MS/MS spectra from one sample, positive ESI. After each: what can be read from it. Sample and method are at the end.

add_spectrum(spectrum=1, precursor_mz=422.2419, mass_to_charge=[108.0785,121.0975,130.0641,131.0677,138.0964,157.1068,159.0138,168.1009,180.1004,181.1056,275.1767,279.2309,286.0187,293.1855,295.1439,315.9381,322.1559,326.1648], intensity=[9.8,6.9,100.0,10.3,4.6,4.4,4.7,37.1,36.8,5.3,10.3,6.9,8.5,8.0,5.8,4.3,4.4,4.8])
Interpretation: Ion C25H32N3O3+, likely [M+H]+ of C25H31N3O3; structure open. It comes off at 5.2 min.
Assigned peaks: 121.0975 = C4H13N2O2+; 130.0641 = C9H8N+; 168.1009 = C9H14NO2+; 180.1004 = C10H14NO2+; 275.1767 = C16H23N2O2+ loss of C9H9NO; 293.1855 = C16H25N2O3+ loss of C9H7N; 295.1439 = C18H19N2O2+ loss of C7H13NO; 322.1559 = C19H20N3O2+ loss of C6H12O; 326.1648 = C22H20N3+ loss of C3H12O3

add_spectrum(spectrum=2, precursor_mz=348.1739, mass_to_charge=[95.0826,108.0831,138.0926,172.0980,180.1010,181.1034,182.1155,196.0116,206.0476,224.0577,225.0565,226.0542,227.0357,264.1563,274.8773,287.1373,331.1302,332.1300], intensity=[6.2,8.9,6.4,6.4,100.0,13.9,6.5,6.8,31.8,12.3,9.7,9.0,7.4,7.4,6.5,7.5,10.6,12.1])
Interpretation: By mass alone: 138.0926 C8H12NO+. It comes off at 5.5 min.

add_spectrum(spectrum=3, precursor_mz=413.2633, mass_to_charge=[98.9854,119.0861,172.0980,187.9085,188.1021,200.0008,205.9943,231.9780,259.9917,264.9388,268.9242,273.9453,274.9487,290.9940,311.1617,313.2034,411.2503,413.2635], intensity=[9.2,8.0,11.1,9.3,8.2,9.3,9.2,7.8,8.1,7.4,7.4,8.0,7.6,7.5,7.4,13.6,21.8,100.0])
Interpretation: Best ion formula, uncertain: C24H38NaO4+. A better scan would help confirm this. It comes off at 5.8 min.

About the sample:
Sample origin: Homo sapiens
MS platform: maXis (Bruker Daltonics maXis series)
Preparation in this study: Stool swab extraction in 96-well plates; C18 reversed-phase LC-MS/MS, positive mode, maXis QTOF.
Material: human stool
Dose: dilution factor 100
Study: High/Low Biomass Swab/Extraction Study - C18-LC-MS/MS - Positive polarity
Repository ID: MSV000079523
